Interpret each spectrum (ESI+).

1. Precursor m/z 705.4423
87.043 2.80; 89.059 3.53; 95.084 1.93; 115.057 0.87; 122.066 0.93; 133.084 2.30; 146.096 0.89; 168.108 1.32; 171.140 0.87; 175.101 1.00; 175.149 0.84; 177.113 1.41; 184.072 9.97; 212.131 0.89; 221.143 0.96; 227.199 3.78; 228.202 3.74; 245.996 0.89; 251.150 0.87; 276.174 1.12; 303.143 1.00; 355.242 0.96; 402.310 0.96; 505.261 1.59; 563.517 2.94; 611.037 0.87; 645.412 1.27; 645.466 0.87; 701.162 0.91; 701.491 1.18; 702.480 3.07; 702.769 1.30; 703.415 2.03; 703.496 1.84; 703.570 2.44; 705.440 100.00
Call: Fragments with one fitting formula: 146.096 C10H12N+, 89.059 C4H9O2+, 87.043 C4H7O2+. Often a marker: 89.059 (polyethylene glycol unit); isomers are possible. Formula: undetermined. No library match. Elutes at 406 s.

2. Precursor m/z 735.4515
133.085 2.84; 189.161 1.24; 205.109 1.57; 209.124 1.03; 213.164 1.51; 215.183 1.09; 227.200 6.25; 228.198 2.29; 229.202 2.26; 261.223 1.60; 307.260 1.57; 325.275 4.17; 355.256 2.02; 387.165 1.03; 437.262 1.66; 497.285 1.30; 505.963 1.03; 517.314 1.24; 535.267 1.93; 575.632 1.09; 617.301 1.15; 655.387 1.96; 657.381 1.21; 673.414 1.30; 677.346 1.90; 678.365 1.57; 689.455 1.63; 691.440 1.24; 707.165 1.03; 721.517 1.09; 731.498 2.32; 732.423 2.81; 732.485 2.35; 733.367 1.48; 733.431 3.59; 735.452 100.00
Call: Ion formula probably C35H68NaO14+. This ion alone may not settle the call. Elutes at 402 s.

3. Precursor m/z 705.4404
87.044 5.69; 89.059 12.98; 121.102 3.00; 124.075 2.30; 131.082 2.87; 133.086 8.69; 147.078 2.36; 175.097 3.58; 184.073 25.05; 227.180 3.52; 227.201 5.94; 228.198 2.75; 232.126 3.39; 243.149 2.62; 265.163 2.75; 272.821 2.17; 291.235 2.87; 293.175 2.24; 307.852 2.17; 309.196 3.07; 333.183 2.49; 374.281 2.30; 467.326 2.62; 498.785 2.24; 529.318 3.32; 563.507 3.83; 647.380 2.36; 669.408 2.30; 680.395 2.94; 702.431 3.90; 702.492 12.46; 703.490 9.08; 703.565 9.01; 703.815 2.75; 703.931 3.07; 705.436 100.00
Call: Fragments with one fitting formula: 133.086 C6H13O3+, 89.059 C4H9O2+, 87.044 C4H7O2+. Often a marker: 133.086 (polyethylene glycol unit), 89.059 (polyethylene glycol unit); isomers are possible. Formula: undetermined. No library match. Elutes at 408 s.

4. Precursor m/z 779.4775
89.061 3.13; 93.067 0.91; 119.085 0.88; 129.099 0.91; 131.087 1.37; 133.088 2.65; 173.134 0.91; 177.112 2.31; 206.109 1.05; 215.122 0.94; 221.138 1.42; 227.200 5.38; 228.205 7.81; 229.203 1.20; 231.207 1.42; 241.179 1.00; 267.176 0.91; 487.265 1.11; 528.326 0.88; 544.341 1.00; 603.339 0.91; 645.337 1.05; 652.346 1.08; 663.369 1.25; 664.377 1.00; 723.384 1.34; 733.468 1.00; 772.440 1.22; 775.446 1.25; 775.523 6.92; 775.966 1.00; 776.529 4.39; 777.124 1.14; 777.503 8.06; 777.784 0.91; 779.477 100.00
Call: Losses from the precursor: CH2O2 to 733.468. Fragments with one fitting formula: 119.085 C9H11+. Formula: undetermined. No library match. Elutes at 399 s.

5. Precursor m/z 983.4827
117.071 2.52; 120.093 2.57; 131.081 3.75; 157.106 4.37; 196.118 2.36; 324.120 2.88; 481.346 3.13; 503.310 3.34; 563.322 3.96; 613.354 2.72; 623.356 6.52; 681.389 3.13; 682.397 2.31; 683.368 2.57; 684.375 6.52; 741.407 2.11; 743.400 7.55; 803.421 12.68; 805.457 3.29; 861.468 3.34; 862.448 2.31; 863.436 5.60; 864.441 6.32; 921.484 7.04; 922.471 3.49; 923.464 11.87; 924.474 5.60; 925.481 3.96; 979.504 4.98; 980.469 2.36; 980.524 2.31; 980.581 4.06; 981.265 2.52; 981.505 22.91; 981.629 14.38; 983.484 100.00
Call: Losses from the precursor: C2H4O2 to 923.464, C6H12O6 to 803.421. Main product ions: 921.484 C46H74NaO17+, 623.356 C35H52NaO8+, 563.322 C31H47O9+. Ion formula probably C47H76NaO20+. Elutes at 400 s.

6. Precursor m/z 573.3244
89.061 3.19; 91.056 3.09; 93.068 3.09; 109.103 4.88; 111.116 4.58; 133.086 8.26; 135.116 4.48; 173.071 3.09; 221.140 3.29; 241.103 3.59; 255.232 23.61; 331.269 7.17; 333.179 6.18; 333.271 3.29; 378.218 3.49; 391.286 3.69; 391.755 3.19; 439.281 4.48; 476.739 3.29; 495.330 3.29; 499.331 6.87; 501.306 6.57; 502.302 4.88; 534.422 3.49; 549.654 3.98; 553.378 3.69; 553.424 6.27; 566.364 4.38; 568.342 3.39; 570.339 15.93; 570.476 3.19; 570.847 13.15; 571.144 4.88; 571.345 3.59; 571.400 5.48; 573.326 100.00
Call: Fragments with one fitting formula: 135.116 C10H15+, 111.116 C8H15+. Formula: undetermined. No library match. Elutes at 408 s.

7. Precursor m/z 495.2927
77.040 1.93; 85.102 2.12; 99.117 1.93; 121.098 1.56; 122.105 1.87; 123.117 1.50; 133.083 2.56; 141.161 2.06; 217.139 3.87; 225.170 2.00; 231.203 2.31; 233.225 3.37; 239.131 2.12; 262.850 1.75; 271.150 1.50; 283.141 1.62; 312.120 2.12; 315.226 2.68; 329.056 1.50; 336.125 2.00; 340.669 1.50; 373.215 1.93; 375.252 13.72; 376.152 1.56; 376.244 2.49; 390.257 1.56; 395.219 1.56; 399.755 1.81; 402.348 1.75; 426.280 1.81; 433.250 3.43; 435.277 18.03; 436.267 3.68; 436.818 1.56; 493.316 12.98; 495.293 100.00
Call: Ion formula probably C25H44NaO8+. A better scan would help confirm this. Elutes at 403 s.

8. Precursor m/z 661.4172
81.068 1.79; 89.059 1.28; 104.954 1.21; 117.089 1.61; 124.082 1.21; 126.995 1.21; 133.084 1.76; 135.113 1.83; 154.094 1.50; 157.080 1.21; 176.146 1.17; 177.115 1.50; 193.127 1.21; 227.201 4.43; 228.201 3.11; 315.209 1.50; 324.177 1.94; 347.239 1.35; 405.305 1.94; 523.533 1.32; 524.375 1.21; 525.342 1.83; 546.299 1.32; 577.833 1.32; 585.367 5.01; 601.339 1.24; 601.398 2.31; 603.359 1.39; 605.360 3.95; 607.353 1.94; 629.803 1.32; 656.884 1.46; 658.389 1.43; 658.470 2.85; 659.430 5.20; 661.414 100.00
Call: Losses from the precursor: C2H4O2 to 601.398. Ion formula probably C34H61O12+. A better scan would help confirm this. Elutes at 407 s.

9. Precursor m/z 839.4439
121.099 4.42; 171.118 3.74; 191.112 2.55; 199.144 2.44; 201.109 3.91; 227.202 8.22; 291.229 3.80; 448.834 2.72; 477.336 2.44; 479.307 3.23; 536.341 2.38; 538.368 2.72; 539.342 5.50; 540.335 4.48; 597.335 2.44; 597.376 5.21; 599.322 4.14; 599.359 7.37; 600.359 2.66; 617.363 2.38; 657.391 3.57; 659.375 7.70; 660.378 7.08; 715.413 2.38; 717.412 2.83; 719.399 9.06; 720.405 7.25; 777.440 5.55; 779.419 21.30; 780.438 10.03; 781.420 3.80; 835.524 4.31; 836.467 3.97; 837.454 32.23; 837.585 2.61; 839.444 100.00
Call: Losses from the precursor: C2H4O2 to 779.419. Ion formula probably C41H68NaO16+. A better scan would help confirm this. Elutes at 407 s.

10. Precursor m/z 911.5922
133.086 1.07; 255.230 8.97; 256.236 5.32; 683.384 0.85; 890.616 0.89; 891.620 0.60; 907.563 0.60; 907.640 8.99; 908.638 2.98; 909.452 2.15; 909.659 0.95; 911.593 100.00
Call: Peaks explained: 683.384 C30H60NaO15+, 255.230 C16H31O2+, 133.086 C6H13O3+. Ion formula probably C44H88NaO17+. Elutes at 410 s.

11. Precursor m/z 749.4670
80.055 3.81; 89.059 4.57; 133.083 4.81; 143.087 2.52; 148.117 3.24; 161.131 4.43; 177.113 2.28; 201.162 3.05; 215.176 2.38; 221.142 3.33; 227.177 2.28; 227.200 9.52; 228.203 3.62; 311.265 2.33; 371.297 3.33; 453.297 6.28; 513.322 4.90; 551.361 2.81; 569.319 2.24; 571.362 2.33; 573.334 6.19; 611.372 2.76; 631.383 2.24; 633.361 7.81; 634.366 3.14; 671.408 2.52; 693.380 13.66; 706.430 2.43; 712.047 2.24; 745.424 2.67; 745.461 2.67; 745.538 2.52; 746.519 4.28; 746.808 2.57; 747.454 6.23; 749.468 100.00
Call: Composition C36H70NaO14+; not identified further. This ion alone may not settle the call. Elutes at 406 s.

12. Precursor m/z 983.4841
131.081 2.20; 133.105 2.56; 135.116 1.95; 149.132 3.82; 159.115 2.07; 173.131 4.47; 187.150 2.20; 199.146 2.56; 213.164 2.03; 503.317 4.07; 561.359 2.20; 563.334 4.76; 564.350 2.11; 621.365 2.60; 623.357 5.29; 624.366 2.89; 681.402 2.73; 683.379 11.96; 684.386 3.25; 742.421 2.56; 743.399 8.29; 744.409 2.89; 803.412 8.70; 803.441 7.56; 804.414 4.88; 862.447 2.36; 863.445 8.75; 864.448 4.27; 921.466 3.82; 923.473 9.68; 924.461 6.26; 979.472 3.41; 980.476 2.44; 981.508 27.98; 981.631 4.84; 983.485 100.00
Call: Ion formula probably C47H76NaO20+. A better scan would help confirm this. Elutes at 398 s.

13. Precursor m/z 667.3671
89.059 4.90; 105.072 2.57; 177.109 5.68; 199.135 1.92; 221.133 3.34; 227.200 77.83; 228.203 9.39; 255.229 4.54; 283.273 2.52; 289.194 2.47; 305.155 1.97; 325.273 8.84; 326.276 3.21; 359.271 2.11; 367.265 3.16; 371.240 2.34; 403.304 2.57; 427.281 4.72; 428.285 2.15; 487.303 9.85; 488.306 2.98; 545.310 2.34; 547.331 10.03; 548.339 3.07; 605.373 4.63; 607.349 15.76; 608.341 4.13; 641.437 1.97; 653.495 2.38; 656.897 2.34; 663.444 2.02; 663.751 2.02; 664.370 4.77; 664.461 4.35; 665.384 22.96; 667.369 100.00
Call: Losses from the precursor: C6H12O6 to 487.303. Fragments with one fitting formula: 89.059 C4H9O2+. Formula: undetermined. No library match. Elutes at 403 s.

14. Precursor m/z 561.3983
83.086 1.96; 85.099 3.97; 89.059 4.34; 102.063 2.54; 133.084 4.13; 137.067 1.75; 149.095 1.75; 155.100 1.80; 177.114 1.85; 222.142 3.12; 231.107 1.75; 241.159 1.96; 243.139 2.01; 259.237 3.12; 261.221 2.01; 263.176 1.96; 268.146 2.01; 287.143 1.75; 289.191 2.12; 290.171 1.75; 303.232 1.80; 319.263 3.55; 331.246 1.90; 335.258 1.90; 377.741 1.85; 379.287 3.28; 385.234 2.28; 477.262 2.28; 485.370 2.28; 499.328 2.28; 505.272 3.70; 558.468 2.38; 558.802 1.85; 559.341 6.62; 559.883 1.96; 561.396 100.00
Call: Ion formula probably C28H58NaO9+. A better scan would help confirm this. Elutes at 399 s.

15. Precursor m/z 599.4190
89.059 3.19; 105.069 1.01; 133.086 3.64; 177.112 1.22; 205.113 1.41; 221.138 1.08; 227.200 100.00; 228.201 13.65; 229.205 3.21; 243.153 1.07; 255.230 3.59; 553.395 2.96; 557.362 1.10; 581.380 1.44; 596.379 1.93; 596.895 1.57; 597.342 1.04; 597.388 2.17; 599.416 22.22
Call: Ion formula probably C33H59O9+. A better scan would help confirm this. Elutes at 405 s.
Ranked candidates for C33H60O10 [M+H-H2O]+: Nonoxynol-9, CCCCCCCCCc1ccc(OCCOCCOCCOCCOCCOCCOCCOCCOCCO)cc1, p=0.14; something else, p=0.86

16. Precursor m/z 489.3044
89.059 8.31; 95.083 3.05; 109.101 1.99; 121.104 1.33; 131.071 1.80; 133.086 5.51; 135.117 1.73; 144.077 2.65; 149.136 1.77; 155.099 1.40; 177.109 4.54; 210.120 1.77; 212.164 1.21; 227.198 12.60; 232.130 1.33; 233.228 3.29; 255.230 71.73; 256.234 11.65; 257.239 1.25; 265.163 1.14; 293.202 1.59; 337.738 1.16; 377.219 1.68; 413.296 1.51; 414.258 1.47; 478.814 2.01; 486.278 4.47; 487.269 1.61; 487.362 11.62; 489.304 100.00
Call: Ion formula probably C25H45O9+. The call may need more than this one scan. Elutes at 409 s.

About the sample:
Organism or sample type: Homo sapiens
Acquired on: maXis impact HD
Extract: 90% ethanol-water
Material: stool (fecal swab)
Method: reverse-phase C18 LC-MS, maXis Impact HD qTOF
Project: American Gut Phase 1 - Metabolomics
Accession: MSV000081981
